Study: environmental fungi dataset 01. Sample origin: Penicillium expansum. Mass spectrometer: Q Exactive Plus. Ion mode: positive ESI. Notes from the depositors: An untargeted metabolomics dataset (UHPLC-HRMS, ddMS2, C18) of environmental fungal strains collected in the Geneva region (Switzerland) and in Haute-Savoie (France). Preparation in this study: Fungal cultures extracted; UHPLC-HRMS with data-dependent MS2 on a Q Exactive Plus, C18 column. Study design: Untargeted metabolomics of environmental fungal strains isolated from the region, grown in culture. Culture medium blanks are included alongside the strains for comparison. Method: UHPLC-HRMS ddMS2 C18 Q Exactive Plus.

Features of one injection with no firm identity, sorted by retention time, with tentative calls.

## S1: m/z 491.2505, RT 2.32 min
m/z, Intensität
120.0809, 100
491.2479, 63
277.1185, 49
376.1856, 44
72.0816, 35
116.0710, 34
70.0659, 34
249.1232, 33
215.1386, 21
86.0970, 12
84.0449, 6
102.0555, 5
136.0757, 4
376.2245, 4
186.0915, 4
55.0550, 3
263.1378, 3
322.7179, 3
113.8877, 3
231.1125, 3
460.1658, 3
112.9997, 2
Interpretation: Small ions: 120.0809 C8H10N+, 116.0710 C5H10NO2+, 102.0555 C4H8NO2+, 86.0970 C5H12N+, 84.0449 C4H6NO+. Possible markers: 120.0809 (phenylalanine immonium). Formula: undetermined. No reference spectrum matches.

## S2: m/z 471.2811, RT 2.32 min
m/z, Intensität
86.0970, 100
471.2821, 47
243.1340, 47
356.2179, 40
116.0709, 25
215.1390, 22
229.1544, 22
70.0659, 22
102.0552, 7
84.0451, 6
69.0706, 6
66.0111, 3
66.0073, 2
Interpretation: Small ions: 116.0709 C5H10NO2+, 102.0552 C4H8NO2+, 86.0970 C5H12N+. Possible markers: 86.0970 (leucine or isoleucine immonium). Formula: undetermined. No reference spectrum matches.

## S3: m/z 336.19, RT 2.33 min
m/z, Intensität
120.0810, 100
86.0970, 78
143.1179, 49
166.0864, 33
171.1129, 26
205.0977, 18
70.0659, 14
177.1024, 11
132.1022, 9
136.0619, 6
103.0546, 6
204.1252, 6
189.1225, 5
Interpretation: Small ions: 171.1129 C8H15N2O2+, 143.1179 C7H15N2O+, 136.0619 C5H6N5+, 132.1022 C6H14NO2+, 120.0810 C8H10N+, 103.0546 C8H7+, 86.0970 C5H12N+. Possible markers: 120.0810 (phenylalanine immonium), 86.0970 (leucine or isoleucine immonium). Formula: undetermined. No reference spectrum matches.

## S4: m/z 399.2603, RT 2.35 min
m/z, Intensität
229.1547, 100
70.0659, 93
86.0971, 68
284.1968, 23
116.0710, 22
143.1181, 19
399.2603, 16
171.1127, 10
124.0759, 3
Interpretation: Small ions: 171.1127 C8H15N2O2+, 143.1181 C7H15N2O+, 116.0710 C5H10NO2+, 86.0971 C5H12N+. Possible markers: 86.0971 (leucine or isoleucine immonium). Formula: undetermined. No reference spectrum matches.

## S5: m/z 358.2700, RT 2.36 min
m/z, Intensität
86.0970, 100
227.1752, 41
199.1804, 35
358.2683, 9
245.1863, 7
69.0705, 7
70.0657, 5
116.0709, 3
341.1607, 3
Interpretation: Small ions: 86.0970 C5H12N+, 70.0657 C4H8N+. Possible markers: 86.0970 (leucine or isoleucine immonium). Formula: undetermined. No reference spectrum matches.

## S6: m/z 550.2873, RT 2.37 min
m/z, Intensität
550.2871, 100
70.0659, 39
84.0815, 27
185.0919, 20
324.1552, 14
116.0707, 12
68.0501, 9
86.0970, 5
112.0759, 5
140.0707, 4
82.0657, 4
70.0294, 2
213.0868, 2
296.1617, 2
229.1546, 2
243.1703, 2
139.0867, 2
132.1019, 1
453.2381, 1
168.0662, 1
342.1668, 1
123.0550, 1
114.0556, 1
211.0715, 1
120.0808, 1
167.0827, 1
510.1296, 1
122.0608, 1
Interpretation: Small ions: 140.0707 C7H10NO2+, 116.0707 C5H10NO2+, 112.0759 C6H10NO+, 86.0970 C5H12N+, 82.0657 C5H8N+. Formula: undetermined. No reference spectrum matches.

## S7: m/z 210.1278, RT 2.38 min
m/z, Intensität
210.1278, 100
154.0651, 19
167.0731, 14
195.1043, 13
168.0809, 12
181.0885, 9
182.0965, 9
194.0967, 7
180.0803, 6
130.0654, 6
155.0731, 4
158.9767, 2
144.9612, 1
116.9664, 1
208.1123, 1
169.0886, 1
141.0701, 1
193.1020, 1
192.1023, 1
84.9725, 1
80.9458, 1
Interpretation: Small ions: 130.0654 C9H8N+. Possible markers: 130.0654 (indole methylene). Formula: undetermined. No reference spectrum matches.

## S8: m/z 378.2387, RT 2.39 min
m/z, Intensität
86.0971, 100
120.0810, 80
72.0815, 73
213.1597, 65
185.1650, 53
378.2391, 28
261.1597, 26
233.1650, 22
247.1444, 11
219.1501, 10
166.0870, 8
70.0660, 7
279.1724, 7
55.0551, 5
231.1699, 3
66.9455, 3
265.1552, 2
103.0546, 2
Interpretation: Small ions: 166.0870 C9H12NO2+, 120.0810 C8H10N+, 86.0971 C5H12N+. Possible markers: 120.0810 (phenylalanine immonium), 86.0971 (leucine or isoleucine immonium). Formula: undetermined. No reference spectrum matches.

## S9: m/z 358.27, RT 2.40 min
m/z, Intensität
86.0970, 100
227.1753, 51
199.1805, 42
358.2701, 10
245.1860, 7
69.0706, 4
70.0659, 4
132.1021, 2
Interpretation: Small ions: 86.0970 C5H12N+. Possible markers: 86.0970 (leucine or isoleucine immonium). Formula: undetermined. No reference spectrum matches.

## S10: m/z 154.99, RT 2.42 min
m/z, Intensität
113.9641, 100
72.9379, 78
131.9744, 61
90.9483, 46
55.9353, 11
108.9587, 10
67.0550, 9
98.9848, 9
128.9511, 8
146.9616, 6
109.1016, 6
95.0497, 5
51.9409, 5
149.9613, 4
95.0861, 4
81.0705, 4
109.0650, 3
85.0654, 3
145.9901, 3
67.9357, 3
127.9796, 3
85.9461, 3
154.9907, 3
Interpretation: Likely inorganic or metal-containing ion.

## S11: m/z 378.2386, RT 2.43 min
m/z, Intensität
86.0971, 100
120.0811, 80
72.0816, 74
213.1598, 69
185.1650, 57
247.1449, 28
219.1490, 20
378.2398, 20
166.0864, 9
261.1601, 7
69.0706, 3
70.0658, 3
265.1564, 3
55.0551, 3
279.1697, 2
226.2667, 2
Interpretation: Small ions: 120.0811 C8H10N+, 86.0971 C5H12N+. Possible markers: 120.0811 (phenylalanine immonium), 86.0971 (leucine or isoleucine immonium). Formula: undetermined. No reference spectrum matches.

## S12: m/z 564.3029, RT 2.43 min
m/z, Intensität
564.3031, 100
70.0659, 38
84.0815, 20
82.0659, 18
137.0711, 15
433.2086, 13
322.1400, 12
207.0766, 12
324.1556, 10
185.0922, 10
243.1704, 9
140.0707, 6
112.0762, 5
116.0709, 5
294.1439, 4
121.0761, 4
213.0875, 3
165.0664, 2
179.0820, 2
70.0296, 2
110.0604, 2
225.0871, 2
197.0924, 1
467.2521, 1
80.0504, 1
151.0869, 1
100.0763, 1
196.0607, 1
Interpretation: Small ions: 140.0707 C7H10NO2+, 137.0711 C7H9N2O+, 121.0761 C7H9N2+, 116.0709 C5H10NO2+, 112.0762 C6H10NO+, 110.0604 C6H8NO+. Formula: undetermined. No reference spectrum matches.

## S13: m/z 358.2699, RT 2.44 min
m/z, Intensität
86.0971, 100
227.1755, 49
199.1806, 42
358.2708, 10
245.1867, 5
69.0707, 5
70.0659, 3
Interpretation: Small ions: 86.0971 C5H12N+. Possible markers: 86.0971 (leucine or isoleucine immonium). Formula: undetermined. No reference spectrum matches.

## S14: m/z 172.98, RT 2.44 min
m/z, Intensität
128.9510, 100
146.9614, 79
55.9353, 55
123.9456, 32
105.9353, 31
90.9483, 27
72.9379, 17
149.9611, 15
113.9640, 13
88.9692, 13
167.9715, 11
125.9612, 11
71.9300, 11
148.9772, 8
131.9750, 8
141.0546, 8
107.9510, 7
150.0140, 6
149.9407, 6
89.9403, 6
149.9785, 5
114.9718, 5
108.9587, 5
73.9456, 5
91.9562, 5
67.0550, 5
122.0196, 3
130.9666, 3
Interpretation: Likely inorganic or metal-containing ion.

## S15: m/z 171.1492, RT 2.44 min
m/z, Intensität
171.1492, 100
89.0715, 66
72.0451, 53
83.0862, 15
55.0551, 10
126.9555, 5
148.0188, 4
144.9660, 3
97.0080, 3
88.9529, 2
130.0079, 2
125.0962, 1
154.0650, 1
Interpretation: Small ions: 89.0715 C3H9N2O+, 83.0862 C6H11+. Formula: undetermined. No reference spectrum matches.

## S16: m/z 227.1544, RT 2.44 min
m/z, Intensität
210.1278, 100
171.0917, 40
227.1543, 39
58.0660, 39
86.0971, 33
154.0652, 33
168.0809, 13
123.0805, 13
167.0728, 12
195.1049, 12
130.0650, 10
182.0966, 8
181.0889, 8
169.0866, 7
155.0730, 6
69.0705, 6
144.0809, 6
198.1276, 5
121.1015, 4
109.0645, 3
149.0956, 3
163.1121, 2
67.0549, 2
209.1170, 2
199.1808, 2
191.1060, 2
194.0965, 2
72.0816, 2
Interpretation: Small ions: 171.0917 C11H11N2+, 144.0809 C10H10N+, 130.0650 C9H8N+, 86.0971 C5H12N+, 69.0705 C5H9+. Possible markers: 86.0971 (leucine or isoleucine immonium). Formula: undetermined. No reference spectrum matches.

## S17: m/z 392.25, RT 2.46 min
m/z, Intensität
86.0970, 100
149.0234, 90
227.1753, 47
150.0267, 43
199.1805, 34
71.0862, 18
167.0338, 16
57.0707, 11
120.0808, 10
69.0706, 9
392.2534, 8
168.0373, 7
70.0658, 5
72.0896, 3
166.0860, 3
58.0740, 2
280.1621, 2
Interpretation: Small ions: 149.0234 C8H5O3+, 120.0808 C8H10N+, 86.0970 C5H12N+. Possible markers: 149.0234 (phthalate), 86.0970 (leucine or isoleucine immonium). Formula: undetermined. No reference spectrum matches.

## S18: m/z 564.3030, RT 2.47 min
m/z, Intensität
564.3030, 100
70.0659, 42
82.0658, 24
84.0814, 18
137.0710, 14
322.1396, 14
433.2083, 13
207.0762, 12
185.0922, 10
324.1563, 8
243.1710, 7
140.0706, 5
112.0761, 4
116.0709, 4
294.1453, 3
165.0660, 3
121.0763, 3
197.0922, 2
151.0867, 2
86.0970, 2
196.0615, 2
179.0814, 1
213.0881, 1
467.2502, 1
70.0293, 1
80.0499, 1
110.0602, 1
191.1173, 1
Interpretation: Small ions: 151.0867 C8H11N2O+, 140.0706 C7H10NO2+, 137.0710 C7H9N2O+, 121.0763 C7H9N2+, 116.0709 C5H10NO2+, 112.0761 C6H10NO+, 86.0970 C5H12N+, 84.0814 C5H10N+. Possible markers: 84.0814 (lysine or pipecolate immonium). Formula: undetermined. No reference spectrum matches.

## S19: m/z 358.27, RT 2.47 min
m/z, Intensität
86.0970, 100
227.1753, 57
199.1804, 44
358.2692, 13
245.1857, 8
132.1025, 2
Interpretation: Small ions: 86.0970 C5H12N+. Possible markers: 86.0970 (leucine or isoleucine immonium). Formula: undetermined. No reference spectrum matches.
